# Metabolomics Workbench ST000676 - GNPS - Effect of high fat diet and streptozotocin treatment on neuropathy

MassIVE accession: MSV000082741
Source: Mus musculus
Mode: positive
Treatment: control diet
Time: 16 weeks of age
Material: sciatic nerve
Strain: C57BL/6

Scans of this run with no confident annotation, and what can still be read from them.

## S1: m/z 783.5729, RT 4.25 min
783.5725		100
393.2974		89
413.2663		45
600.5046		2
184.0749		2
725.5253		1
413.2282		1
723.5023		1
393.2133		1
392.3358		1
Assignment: Likely formula C46H80O8 ([M+Na]+, ion C46H80NaO8+). (p = 0.83)

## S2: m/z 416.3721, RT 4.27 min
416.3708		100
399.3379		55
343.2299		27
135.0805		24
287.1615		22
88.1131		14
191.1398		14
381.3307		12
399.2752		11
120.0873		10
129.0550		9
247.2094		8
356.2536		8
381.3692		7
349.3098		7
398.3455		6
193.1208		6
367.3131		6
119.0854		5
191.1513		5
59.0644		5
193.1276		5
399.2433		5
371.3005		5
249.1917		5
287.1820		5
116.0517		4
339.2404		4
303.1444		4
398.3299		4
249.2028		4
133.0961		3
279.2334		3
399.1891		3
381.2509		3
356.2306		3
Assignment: Ion formula probably C24H50NO4+. A better scan would help confirm this.

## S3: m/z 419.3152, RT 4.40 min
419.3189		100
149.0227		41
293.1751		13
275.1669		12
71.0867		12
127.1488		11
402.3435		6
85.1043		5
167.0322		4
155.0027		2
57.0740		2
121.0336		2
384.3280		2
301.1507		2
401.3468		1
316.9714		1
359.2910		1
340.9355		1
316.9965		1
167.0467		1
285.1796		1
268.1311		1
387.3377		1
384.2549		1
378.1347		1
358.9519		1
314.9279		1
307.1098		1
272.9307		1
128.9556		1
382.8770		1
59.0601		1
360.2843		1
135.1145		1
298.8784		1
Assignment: Low-mass fragments fit 127.1488 C9H19+. Candidate ion formulas, none certain: C26H43O4+ 0.35. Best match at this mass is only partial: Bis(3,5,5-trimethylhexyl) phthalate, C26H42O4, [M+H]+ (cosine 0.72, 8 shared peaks).

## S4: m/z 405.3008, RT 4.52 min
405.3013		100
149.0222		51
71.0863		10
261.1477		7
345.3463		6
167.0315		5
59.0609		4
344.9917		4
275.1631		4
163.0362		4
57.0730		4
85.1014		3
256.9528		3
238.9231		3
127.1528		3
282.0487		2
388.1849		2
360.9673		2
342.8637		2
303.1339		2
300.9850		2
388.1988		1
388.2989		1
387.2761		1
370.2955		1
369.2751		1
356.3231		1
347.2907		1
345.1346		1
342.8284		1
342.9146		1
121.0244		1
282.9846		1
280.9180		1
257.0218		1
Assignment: Ion formula probably C25H41O4+. A better scan would help confirm this. (p = 0.86).
Peak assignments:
  71.0863 = C5H11+
  85.1014 = C6H13+
  149.0222 = C8H5O3+
  261.1477 = C16H21O3+
  275.1631 = C17H23O3+
  405.3013 = precursor
Possible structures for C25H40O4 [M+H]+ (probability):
  2-O-(2-ethylhexyl) 1-O-nonyl benzene-1,2-dicarboxylate, CCCCCCCCCOC(=O)c1ccccc1C(=O)OCC(CC)CCCC (0.08)
  CC(C)CCCCCCOC(=O)c1ccccc1C(=O)OCCCCCC(C)C (0.06)
  2-O-(7-methyloctyl) 1-O-octyl benzene-1,2-dicarboxylate, CCCCCCCCOC(=O)c1ccccc1C(=O)OCCCCCCC(C)C (0.05)
  2-O-(6-methylheptyl) 1-O-nonyl benzene-1,2-dicarboxylate, CCCCCCCCCOC(=O)c1ccccc1C(=O)OCCCCCC(C)C (0.04)
  other (0.77)

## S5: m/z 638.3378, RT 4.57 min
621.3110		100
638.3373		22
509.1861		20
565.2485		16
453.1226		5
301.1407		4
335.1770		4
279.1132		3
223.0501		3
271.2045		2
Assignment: Ion formula probably C33H54NO7P2+. (p = 0.59).
Peak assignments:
  453.1226 = C21H27O7P2+
  509.1861 = C25H35O7P2+
  565.2485 = C29H43O7P2+
  621.3110 = C33H51O7P2+
  638.3373 = precursor
Possible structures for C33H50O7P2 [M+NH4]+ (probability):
  CC(C)(C)c1ccc(OP2OCC3(CO2)COP(=O)(Oc2ccc(C(C)(C)C)cc2C(C)(C)C)OC3)c(C(C)(C)C)c1 (0.39)
  other (0.61)

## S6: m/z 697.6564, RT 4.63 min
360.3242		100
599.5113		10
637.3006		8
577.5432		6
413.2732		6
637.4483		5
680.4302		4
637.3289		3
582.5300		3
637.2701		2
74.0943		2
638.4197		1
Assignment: Ion formula probably C44H86N2NaO2+. A better scan would help confirm this. (p = 0.87)

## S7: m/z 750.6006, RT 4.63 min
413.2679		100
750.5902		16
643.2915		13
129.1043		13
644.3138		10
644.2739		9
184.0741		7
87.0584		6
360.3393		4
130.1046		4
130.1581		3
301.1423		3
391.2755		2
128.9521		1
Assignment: Candidate ion formulas, none certain: C41H85NO8P+ 0.40.

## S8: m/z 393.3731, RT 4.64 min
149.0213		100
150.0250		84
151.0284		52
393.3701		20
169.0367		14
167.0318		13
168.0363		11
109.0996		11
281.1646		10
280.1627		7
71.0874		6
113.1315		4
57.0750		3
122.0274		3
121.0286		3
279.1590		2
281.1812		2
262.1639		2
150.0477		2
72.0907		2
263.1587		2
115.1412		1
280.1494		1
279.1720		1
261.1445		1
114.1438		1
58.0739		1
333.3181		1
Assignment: Ion formula probably C26H49O2+. Another ion of the same compound would help confirm this. Some main peaks are unassigned, so the spectrum may be mixed.

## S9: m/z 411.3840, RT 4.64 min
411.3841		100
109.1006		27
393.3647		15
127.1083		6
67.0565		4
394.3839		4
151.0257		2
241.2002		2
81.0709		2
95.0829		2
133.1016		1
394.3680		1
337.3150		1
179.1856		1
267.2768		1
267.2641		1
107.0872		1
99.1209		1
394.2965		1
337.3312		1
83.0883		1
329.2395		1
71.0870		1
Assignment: The ion is C26H51O3+. A better scan would help confirm this.

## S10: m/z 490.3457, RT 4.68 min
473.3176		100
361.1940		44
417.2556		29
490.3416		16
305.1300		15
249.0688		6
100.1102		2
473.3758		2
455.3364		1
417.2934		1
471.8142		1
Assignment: Ion formula probably C29H49NO3P+. (p = 0.64).
Peak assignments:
  305.1300 = C17H22O3P+
  361.1940 = C21H30O3P+
  417.2556 = C25H38O3P+
  473.3176 = C29H46O3P+
  490.3416 = precursor
Possible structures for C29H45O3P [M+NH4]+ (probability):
  bis(2,4-ditert-butylphenyl) methyl phosphite, COP(Oc1ccc(C(C)(C)C)cc1C(C)(C)C)Oc1ccc(C(C)(C)C)cc1C(C)(C)C (0.30)
  CC(C)(C)c1ccc(OP(C)(=O)Oc2ccc(C(C)(C)C)cc2C(C)(C)C)c(C(C)(C)C)c1 (0.11)
  other (0.59)

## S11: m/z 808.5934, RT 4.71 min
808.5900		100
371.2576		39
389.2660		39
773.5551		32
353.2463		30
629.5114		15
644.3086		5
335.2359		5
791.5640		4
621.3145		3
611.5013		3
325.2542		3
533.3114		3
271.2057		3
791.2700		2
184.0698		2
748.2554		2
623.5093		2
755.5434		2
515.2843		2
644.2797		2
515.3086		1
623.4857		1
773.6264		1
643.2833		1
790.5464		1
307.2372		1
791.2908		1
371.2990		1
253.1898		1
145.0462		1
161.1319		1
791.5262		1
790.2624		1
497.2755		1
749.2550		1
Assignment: Ion formula probably C46H82NO10+. (p = 0.80).
Peak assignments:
  271.2057 = C19H27O+
  335.2359 = C24H31O+
  353.2463 = C24H33O2+
  371.2576 = C24H35O3+
  389.2660 = C24H37O4+
  515.2843 = C26H43O10+
  611.5013 = C40H67O4+
  623.5093 = C34H71O9+
  629.5114 = C40H69O5+
  755.5434 = C46H75O8+
  773.5551 = C46H77O9+
  791.5640 = C46H79O10+
  808.5900 = precursor

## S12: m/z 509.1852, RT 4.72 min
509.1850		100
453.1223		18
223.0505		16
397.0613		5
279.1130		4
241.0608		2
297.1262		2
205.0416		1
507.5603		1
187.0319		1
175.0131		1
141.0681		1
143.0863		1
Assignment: Reads as metal adduct ion. (p = 0.66)

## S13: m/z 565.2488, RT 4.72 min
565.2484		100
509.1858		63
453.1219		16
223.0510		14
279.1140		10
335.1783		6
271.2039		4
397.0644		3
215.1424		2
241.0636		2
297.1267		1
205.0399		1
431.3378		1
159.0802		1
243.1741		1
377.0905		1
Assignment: Ion formula probably C29H43O7P2+. (p = 0.58).
Peak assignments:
  223.0510 = C11H12O3P+
  271.2039 = C19H27O+
  279.1140 = C15H20O3P+
  453.1219 = C21H27O7P2+
  509.1858 = C25H35O7P2+
  565.2484 = precursor

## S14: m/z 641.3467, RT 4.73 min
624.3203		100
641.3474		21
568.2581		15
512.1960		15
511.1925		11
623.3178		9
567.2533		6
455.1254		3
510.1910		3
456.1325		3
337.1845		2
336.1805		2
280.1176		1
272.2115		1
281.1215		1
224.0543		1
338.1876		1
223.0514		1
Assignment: Precursor loses NH3 to 624.3203. Candidate ion formulas, none certain: C36H48F3N4OS+ 0.74. If C36H48F3N4OS+: assigned ions: 624.3203 C36H45F3N3OS+, 568.2581 C32H37F3N3OS+, 512.1960 C28H29F3N3OS+.

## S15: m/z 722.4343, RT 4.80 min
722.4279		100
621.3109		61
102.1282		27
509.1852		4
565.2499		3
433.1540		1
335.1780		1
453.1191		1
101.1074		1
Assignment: Low-mass fragments fit 102.1282 C6H16N+. Candidate ion formulas, none certain: C35H64NO14+ 0.20.
